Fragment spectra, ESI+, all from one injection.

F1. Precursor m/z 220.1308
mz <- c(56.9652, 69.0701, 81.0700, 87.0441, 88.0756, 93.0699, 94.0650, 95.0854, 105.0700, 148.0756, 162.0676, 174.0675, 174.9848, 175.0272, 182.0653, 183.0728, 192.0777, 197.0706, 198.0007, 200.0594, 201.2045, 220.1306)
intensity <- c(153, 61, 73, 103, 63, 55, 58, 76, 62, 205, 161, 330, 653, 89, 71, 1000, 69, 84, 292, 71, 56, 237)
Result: Small ions: 95.0854 C7H11+, 94.0650 C6H8N+, 93.0699 C7H9+, 88.0756 C4H10NO+, 87.0441 C4H7O2+, 81.0700 C6H9+, 69.0701 C5H9+. Retention time: 208 s.

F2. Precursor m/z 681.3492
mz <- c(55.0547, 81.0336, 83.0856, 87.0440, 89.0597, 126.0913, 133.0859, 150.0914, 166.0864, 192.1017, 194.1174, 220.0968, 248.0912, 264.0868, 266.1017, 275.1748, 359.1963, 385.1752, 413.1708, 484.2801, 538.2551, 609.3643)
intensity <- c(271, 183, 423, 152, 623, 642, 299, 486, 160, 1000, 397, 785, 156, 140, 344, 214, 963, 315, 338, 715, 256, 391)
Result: Small ions: 150.0914 C9H12NO+, 89.0597 C4H9O2+, 87.0440 C4H7O2+, 83.0856 C6H11+, 81.0336 C5H5O+, 55.0547 C4H7+. Commonly read as 89.0597 (polyethylene glycol unit), though other structures fit. Retention time: 233 s.

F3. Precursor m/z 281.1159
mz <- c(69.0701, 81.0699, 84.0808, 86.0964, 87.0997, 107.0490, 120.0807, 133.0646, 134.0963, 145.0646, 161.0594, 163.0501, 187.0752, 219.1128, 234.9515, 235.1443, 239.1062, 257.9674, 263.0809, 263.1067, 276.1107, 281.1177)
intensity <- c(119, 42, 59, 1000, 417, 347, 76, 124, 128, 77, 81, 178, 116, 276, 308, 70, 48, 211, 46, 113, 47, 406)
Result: Mass differences fit H2O to 263.1067. Small ions: 134.0963 C9H12N+, 120.0807 C8H10N+, 86.0964 C5H12N+, 84.0808 C5H10N+, 69.0701 C5H9+. Commonly read as 86.0964 (leucine or isoleucine immonium), though other structures fit. Retention time: 195 s.

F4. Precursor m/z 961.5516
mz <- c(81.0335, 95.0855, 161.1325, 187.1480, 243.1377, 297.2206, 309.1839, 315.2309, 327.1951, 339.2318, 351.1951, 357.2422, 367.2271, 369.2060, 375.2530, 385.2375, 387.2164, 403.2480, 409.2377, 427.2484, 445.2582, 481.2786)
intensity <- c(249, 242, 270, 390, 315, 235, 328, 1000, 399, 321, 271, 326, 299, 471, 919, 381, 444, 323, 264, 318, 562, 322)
ann <- c("C5H5O+", "C7H11+", "C12H17+", "C14H19+", "C16H19O2+", "C21H29O+", "C21H25O2+", "C21H31O2+", "C21H27O3+", "C23H31O2+", "C23H27O3+", "C23H33O3+", "C24H31O3+", "C23H29O4+", "C23H35O4+", "C24H33O4+", "C23H31O5+", "C24H35O5+", "C26H33O4+", "C26H35O5+", "C26H37O6+", "C26H41O8+")
Result: Tentative composition C52H81O16+. Another ion of the same compound would help confirm this. Retention time: 232 s.

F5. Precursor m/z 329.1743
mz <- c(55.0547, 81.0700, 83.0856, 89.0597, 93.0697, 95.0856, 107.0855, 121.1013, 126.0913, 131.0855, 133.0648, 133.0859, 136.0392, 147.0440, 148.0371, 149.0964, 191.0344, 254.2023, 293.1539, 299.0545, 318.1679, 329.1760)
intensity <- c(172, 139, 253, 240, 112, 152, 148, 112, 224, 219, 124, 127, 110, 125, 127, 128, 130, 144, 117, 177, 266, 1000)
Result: Mass differences fit 2 H2O to 293.1539. Small ions: 149.0964 C10H13O+, 131.0855 C10H11+, 126.0913 C7H12NO+, 121.1013 C9H13+, 107.0855 C8H11+, 95.0856 C7H11+, 93.0697 C7H9+, 89.0597 C4H9O2+, 83.0856 C6H11+, 81.0700 C6H9+, 55.0547 C4H7+. Commonly read as 89.0597 (polyethylene glycol unit), though other structures fit. Retention time: 241 s.

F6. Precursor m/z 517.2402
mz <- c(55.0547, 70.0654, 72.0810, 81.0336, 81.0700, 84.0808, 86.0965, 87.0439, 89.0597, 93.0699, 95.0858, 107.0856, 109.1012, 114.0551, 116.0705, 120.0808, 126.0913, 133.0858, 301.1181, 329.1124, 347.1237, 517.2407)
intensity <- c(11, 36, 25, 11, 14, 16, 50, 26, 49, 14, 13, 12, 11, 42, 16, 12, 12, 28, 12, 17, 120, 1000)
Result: Small ions: 126.0913 C7H12NO+, 120.0808 C8H10N+, 116.0705 C5H10NO2+, 114.0551 C5H8NO2+, 109.1012 C8H13+, 107.0856 C8H11+, 95.0858 C7H11+, 93.0699 C7H9+, 89.0597 C4H9O2+, 87.0439 C4H7O2+, 86.0965 C5H12N+, 84.0808 C5H10N+, 81.0700 C6H9+, 81.0336 C5H5O+, 72.0810 C4H10N+, 70.0654 C4H8N+, 55.0547 C4H7+. Commonly read as 89.0597 (polyethylene glycol unit), 86.0965 (leucine or isoleucine immonium), 70.0654 (proline immonium), though other structures fit. Retention time: 206 s.

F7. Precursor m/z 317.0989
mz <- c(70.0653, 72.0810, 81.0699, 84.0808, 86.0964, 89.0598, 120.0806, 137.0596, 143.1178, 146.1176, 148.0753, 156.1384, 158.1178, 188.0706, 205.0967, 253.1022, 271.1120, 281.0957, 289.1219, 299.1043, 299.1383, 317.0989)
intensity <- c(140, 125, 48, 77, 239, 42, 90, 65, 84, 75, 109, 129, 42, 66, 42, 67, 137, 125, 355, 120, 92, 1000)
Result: Small ions: 158.1178 C8H16NO2+, 120.0806 C8H10N+, 89.0598 C4H9O2+, 86.0964 C5H12N+, 84.0808 C5H10N+, 81.0699 C6H9+, 72.0810 C4H10N+, 70.0653 C4H8N+. Commonly read as 120.0806 (phenylalanine immonium), 86.0964 (leucine or isoleucine immonium), 84.0808 (lysine or pipecolate immonium), though other structures fit. Retention time: 199 s.

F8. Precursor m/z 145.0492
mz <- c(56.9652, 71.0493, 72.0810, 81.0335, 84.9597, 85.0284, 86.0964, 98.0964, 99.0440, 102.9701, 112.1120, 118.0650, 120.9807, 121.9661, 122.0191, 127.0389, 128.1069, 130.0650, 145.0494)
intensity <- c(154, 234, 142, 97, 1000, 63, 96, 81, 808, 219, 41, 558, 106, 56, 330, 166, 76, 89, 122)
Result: Tentative composition C6H9O4+. Much of the strong signal is not assigned to this ion. Retention time: 184 s.

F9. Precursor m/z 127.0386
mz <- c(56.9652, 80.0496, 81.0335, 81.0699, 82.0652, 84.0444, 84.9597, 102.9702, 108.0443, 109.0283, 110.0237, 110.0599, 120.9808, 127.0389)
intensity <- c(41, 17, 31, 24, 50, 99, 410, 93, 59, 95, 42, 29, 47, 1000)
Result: The ion is C6H7O3+. Retention time: 226 s.

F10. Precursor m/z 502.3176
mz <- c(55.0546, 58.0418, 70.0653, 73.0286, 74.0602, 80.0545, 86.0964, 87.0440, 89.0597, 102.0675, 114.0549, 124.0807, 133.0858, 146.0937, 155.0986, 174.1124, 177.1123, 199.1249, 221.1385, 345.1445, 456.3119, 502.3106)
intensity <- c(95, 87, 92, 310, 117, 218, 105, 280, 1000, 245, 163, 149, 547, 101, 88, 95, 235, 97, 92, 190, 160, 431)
ann <- c("C4H7+", NA, "C4H8N+", "C3H5O2+", "C3H8NO+", NA, "C5H12N+", "C4H7O2+", NA, NA, "C5H8NO2+", NA, NA, NA, NA, "C8H16NO3+", NA, NA, NA, NA, "C28H42NO4+ loss of CH2O2", "precursor")
Result: Tentative composition C29H44NO6+. A better scan would help confirm this. Retention time: 249 s.

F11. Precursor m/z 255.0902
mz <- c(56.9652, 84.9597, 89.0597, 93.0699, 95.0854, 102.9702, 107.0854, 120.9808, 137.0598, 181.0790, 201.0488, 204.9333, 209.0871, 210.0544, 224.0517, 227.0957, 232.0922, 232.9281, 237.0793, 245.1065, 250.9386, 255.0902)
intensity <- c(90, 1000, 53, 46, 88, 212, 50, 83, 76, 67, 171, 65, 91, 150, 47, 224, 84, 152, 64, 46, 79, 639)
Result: Mass differences fit CO to 227.0957. Small ions: 95.0854 C7H11+, 89.0597 C4H9O2+. Retention time: 207 s.

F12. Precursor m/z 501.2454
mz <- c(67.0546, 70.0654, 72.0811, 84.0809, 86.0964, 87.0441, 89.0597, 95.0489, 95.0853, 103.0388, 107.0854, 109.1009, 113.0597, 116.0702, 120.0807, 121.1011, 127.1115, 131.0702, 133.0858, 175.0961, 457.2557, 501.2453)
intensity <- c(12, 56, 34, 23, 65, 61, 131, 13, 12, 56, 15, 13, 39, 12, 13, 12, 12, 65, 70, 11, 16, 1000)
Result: Formula candidates: C23H37N2O10+ (score 0.12, explains 100%). Mass differences fit CO2 to 457.2557. Small ions: 121.1011 C9H13+, 120.0807 C8H10N+, 116.0702 C5H10NO2+, 113.0597 C6H9O2+, 109.1009 C8H13+, 107.0854 C8H11+, 103.0388 C4H7O3+, 95.0853 C7H11+, 89.0597 C4H9O2+, 87.0441 C4H7O2+, 86.0964 C5H12N+, 84.0809 C5H10N+, 72.0811 C4H10N+, 70.0654 C4H8N+, 67.0546 C5H7+. Commonly read as 89.0597 (polyethylene glycol unit), 86.0964 (leucine or isoleucine immonium), 84.0809 (lysine or pipecolate immonium), though other structures fit. Retention time: 201 s.

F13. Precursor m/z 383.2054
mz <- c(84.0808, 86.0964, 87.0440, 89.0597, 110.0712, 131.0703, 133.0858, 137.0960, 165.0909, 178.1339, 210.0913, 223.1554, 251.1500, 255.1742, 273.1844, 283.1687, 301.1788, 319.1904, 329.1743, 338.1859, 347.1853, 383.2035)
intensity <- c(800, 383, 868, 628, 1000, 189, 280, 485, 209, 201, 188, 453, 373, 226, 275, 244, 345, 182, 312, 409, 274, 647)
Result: Mass differences fit 2 H2O to 347.1853, 3 H2O to 329.1743, CH2O2 + H2O to 319.1904. Small ions: 131.0703 C6H11O3+, 89.0597 C4H9O2+, 87.0440 C4H7O2+, 86.0964 C5H12N+, 84.0808 C5H10N+. Commonly read as 89.0597 (polyethylene glycol unit), 86.0964 (leucine or isoleucine immonium), 84.0808 (lysine or pipecolate immonium), though other structures fit. Retention time: 203 s.

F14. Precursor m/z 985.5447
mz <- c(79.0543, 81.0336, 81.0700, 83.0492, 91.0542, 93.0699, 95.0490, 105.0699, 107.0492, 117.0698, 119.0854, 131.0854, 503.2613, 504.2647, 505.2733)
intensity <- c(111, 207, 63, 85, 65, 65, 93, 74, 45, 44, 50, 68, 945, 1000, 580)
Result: Small ions: 131.0854 C10H11+, 119.0854 C9H11+, 105.0699 C8H9+, 93.0699 C7H9+, 91.0542 C7H7+, 83.0492 C5H7O+, 81.0700 C6H9+, 81.0336 C5H5O+, 79.0543 C6H7+. Retention time: 232 s.

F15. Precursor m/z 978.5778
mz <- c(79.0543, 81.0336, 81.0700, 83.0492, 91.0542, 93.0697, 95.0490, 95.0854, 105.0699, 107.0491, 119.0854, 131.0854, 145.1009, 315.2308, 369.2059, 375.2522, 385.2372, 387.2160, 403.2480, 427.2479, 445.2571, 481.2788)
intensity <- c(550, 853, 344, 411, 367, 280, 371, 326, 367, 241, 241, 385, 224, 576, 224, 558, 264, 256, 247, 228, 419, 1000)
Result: Small ions: 145.1009 C11H13+, 131.0854 C10H11+, 119.0854 C9H11+, 105.0699 C8H9+, 95.0854 C7H11+, 93.0697 C7H9+, 91.0542 C7H7+, 83.0492 C5H7O+, 81.0700 C6H9+, 81.0336 C5H5O+, 79.0543 C6H7+. Commonly read as 91.0542 (benzyl or tropylium), though other structures fit. Retention time: 232 s.

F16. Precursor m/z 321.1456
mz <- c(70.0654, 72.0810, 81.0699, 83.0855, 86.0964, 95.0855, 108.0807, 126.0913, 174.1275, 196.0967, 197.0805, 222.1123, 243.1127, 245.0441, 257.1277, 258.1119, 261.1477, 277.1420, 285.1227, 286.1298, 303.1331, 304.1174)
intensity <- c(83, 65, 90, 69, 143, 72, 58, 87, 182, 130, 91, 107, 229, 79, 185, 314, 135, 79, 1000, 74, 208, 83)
ann <- c("C4H8N+", "C4H10N+", "C6H9+", "C6H11+", "C5H12N+", "C7H11+", "C7H10N+", "C7H12NO+", "C12H16N+", "C10H14NO3+", "C10H13O4+", "C12H16NO3+ loss of C4H5NO2", "C14H15N2O2+ loss of C2H6O3", NA, "C15H17N2O2+ loss of CH2O2 + H2O", "C15H16NO3+ loss of CH5NO2", NA, NA, "C16H17N2O3+ loss of 2 H2O", NA, "C16H19N2O4+ loss of H2O", "C16H18NO5+ loss of NH3")
Result: Tentative composition C16H21N2O5+. A better scan would help confirm this. Retention time: 193 s.

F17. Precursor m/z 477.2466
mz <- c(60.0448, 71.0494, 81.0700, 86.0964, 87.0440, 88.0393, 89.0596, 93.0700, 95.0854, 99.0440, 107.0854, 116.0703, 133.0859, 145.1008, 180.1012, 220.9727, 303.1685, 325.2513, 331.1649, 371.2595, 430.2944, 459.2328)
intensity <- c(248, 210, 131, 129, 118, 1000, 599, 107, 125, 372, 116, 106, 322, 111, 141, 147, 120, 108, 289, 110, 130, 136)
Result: Small ions: 145.1008 C11H13+, 116.0703 C5H10NO2+, 107.0854 C8H11+, 95.0854 C7H11+, 93.0700 C7H9+, 89.0596 C4H9O2+, 88.0393 C3H6NO2+, 87.0440 C4H7O2+, 86.0964 C5H12N+, 81.0700 C6H9+, 71.0494 C4H7O+, 60.0448 C2H6NO+. Commonly read as 89.0596 (polyethylene glycol unit), though other structures fit. Retention time: 243 s.

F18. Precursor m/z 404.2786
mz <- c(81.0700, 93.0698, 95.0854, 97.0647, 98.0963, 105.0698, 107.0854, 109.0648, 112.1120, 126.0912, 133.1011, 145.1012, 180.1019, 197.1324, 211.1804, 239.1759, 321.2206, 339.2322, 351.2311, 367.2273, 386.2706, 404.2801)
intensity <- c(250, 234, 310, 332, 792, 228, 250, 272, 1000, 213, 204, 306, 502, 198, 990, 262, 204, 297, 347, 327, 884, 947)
ann <- c("C6H9+", "C7H9+", "C7H11+", "C6H9O+", "C6H12N+", "C8H9+", "C8H11+", "C7H9O+", "C7H14N+", "C7H12NO+", NA, "C11H13+", "C10H14NO2+", "C15H17+", NA, NA, "C23H29O+ loss of CH9NO3", "C23H31O2+ loss of CH7NO2", "C24H31O2+ loss of 2 H2O + NH3", NA, "C24H36NO3+ loss of H2O", "precursor")
Result: Tentative composition C24H38NO4+. Retention time: 247 s.
Candidates, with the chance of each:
- CC(CCC(=O)O)C1CCC2C3CCC4CC(=O)CCC4(C)C3CC(=O)NC12C as [M+H]+: 10%
- Bufalin, CC12CCC(O)CC1CCC1C2CCC2(C)C(c3ccc(=O)oc3)CCC12O as [M+NH4]+: 9%
- something else: 81%

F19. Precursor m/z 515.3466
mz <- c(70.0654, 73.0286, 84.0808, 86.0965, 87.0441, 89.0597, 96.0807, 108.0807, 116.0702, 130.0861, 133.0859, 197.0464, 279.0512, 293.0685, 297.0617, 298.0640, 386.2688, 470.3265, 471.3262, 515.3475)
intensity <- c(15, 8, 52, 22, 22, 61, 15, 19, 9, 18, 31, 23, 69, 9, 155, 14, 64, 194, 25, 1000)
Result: Mass differences fit CH3NO to 470.3265. Small ions: 108.0807 C7H10N+, 96.0807 C6H10N+, 89.0597 C4H9O2+, 87.0441 C4H7O2+, 86.0965 C5H12N+, 84.0808 C5H10N+, 70.0654 C4H8N+. Commonly read as 89.0597 (polyethylene glycol unit), 84.0808 (lysine or pipecolate immonium), though other structures fit. Retention time: 226 s.

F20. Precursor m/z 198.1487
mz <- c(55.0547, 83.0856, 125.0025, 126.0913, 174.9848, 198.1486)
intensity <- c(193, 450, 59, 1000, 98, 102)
ann <- c("C4H7+", "C6H11+", NA, "C7H12NO+ loss of C4H8O", NA, "precursor")
Result: Tentative composition C11H20NO2+. Retention time: 208 s.

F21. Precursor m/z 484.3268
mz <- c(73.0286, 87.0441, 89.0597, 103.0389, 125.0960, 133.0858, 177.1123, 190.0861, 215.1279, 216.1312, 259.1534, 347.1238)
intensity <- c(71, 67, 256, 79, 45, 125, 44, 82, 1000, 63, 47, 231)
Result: Small ions: 103.0389 C4H7O3+, 89.0597 C4H9O2+, 87.0441 C4H7O2+, 73.0286 C3H5O2+. Commonly read as 89.0597 (polyethylene glycol unit), though other structures fit. Retention time: 236 s.

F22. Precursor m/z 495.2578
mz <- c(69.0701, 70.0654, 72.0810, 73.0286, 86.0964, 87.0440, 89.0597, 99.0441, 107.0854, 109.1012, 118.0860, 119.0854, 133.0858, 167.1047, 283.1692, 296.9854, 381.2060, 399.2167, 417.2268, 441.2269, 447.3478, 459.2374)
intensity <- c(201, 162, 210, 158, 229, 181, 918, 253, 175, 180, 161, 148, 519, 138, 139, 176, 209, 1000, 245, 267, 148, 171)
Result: Mass differences fit 2 H2O to 459.2374, 3 H2O to 441.2269. Small ions: 119.0854 C9H11+, 118.0860 C5H12NO2+, 109.1012 C8H13+, 107.0854 C8H11+, 99.0441 C5H7O2+, 89.0597 C4H9O2+, 87.0440 C4H7O2+, 86.0964 C5H12N+, 73.0286 C3H5O2+, 72.0810 C4H10N+, 70.0654 C4H8N+, 69.0701 C5H9+. Commonly read as 89.0597 (polyethylene glycol unit), 86.0964 (leucine or isoleucine immonium), 70.0654 (proline immonium), though other structures fit. Retention time: 206 s.

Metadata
Organism or sample type: Homo sapiens
Mass spectrometer: Q Exactive
Study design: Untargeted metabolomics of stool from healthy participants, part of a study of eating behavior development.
Sample: extract: ethanol-water (9:1); clinical group: healthy; method: C18 RP-UHPLC, Q Exactive, positive mode; material: stool
Dataset: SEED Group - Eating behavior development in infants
